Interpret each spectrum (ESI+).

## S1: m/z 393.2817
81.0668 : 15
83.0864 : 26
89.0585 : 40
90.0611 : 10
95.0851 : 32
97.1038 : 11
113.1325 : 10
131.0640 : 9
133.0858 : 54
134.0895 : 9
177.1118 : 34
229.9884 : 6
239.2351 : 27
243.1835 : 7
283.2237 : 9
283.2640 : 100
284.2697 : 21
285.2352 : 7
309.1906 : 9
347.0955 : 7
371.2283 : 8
Ion formula probably C20H41O7+. Eluted at 7.4 min.

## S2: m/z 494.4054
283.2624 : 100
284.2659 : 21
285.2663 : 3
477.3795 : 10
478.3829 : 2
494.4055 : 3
Neutral losses: NH3 to 477.3795. Composition C26H56NO7+; not identified further. Some main peaks are unassigned, so the spectrum may be mixed. Eluted at 7.6 min.

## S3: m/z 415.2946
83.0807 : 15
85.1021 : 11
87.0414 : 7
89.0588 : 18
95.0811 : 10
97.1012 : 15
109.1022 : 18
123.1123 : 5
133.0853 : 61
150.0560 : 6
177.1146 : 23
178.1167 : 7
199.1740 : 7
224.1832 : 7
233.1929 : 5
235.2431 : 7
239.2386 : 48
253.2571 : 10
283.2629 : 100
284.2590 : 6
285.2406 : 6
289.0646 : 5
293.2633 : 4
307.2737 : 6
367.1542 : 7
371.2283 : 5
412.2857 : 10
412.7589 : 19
Fragments with one fitting formula: 97.1012 C7H13+, 89.0588 C4H9O2+. Often a marker: 89.0588 (polyethylene glycol unit); isomers are possible. Eluted at 7.4 min.

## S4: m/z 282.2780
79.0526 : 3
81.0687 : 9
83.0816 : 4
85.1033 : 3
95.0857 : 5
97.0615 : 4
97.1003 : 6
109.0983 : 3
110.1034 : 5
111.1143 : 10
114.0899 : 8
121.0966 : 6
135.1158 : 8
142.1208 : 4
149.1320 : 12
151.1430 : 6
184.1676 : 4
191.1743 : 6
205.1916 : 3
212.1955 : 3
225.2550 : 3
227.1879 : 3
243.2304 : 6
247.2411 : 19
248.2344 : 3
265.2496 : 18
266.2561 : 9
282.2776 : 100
Neutral losses: H2O + NH3 to 247.2411. Likely the lipid FA 18:1 amide (C18H35NO, [M+H]+). Eluted at 7.2 min.

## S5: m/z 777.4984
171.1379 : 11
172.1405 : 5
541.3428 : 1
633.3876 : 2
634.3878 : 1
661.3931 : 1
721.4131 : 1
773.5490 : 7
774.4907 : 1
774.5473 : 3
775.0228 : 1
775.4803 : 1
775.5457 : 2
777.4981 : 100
Ion formula probably C38H74NaO14+. Eluted at 7.0 min.

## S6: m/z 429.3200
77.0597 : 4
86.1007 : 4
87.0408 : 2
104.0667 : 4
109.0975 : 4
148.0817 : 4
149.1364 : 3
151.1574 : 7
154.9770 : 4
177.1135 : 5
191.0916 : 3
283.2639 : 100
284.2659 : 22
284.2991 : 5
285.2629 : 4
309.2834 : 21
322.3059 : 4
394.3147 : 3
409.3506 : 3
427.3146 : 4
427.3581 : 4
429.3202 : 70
Ion formula probably C24H45O6+. Eluted at 7.5 min.

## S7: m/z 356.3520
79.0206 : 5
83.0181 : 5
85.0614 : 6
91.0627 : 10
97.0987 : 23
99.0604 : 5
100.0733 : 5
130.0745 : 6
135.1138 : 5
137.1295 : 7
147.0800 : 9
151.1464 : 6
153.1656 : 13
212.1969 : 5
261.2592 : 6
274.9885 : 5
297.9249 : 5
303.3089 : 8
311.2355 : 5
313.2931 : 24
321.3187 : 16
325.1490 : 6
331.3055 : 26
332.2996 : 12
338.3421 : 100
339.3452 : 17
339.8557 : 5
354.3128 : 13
Neutral losses: H2O to 338.3421. C22H46NO2+; most likely C22H45NO2 as [M+H]+. No structure assigned. Eluted at 7.1 min.

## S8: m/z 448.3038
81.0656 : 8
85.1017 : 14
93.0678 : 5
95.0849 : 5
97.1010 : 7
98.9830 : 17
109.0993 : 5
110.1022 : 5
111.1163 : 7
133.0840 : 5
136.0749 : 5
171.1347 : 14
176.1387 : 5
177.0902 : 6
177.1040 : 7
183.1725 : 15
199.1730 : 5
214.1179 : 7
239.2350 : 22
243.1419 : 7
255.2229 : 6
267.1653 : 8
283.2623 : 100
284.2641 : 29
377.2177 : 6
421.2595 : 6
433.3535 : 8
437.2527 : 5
Ion formula probably C26H42NO5+. A better scan would help confirm this. Eluted at 7.4 min.

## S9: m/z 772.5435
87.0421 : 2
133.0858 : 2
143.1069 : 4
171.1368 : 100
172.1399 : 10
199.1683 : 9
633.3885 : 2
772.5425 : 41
[M+NH4]+ of C38H74O14, probably CCCCCCCC(=O)OCCOCCOCCOCCOCCOCCOCCOCCOCCOCCOCCOC(=O)CCCCCCC. Likely class: Glycerolipids. Eluted at 7.0 min.
Structure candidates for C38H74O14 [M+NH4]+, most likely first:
  CCCCCCCC(=O)OCCOCCOCCOCCOCCOCCOCCOCCOCCOCCOCCOC(=O)CCCCCCC: 0.71
  CCCCCCCC(=O)OCCOCCOCCOCCOCCOCCOCCOCCOCCOCCOCCOC(=O)C(CC)CCCC: 0.06
  CCCCC(CC)C(=O)OCCOCCOCCOCCOCCOCCOCCOCCOCCOCCOCCOC(=O)C(CC)CCCC: 0.04
  something else: 0.19

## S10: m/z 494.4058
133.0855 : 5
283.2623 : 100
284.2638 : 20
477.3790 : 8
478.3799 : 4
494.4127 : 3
Composition C26H56NO7+; not identified further. Some main peaks are unassigned, so the spectrum may be mixed. Eluted at 7.5 min.

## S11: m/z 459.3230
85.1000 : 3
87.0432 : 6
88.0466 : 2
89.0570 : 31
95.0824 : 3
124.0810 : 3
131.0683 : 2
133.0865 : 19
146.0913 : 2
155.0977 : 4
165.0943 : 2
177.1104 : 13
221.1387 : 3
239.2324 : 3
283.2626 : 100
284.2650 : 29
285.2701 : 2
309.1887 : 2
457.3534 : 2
Ion formula probably C27H43N2O4+. A better scan would help confirm this. Eluted at 7.3 min.

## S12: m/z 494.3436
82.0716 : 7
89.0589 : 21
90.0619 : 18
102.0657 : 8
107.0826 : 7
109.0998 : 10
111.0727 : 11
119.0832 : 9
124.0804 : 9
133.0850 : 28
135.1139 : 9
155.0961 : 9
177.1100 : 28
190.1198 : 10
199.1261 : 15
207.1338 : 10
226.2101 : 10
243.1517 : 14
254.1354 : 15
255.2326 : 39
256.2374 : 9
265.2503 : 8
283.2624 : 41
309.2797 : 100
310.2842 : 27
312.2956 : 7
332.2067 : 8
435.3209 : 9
Fragments with one fitting formula: 102.0657 C3H8N3O+, 89.0589 C4H9O2+. Often a marker: 89.0589 (polyethylene glycol unit); isomers are possible. Eluted at 7.4 min.

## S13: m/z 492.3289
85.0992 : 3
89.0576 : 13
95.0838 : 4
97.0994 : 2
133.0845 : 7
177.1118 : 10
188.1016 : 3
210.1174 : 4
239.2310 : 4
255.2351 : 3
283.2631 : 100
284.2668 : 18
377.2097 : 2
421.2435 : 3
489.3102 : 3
Ion formula probably C28H46NO6+. A better scan would help confirm this. Eluted at 7.3 min.

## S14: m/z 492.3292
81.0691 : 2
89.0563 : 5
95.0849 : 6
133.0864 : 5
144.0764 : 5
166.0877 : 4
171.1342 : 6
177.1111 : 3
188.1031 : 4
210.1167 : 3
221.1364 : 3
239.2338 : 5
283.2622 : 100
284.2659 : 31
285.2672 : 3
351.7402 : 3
Ion formula probably C28H46NO6+. A better scan would help confirm this. Eluted at 7.3 min.

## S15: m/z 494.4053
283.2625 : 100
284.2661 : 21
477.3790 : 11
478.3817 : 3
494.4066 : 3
Neutral losses: NH3 to 477.3790. Composition C26H56NO7+; not identified further. Some main peaks are unassigned, so the spectrum may be mixed. Eluted at 7.6 min.

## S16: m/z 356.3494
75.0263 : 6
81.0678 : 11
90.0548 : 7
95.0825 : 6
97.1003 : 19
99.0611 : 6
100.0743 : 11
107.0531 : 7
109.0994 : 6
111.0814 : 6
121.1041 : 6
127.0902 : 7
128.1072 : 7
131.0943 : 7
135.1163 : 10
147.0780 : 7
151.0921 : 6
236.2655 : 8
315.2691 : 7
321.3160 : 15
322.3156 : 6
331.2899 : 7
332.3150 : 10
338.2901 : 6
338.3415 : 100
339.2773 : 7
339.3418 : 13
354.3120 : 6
Fragments with one fitting formula: 135.1163 C10H15+, 97.1003 C7H13+, 90.0548 C3H8NO2+. Eluted at 7.1 min.

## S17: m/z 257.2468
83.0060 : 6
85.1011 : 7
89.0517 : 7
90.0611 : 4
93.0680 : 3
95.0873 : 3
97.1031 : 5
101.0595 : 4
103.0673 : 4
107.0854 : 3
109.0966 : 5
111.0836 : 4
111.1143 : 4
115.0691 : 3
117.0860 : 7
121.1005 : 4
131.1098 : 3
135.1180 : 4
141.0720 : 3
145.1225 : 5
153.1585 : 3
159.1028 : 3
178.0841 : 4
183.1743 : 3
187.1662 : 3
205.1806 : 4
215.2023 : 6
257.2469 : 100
Composition C16H33O2+; not identified further. Eluted at 7.6 min.

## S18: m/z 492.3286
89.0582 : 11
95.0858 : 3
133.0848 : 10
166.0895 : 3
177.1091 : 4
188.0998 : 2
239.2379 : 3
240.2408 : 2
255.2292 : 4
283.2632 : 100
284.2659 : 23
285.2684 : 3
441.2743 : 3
Ion formula probably C28H46NO6+. A better scan would help confirm this. Eluted at 7.3 min.

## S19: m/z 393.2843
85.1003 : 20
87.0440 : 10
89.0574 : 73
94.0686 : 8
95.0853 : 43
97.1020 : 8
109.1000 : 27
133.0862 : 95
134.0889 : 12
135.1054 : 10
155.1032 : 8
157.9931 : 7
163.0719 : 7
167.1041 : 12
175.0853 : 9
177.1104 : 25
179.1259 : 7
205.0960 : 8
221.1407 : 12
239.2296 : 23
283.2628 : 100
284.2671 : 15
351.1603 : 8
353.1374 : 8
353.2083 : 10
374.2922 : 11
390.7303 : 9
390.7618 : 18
Fragments with one fitting formula: 133.0862 C6H13O3+, 95.0853 C7H11+, 85.1003 C6H13+. Often a marker: 133.0862 (polyethylene glycol unit); isomers are possible. Eluted at 7.4 min.

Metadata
Source: Homo sapiens
Instrument: maXis
Study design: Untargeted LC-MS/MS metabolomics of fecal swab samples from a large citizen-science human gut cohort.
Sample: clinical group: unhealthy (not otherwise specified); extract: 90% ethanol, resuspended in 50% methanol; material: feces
Study: AmericanGut3K dataset
MassIVE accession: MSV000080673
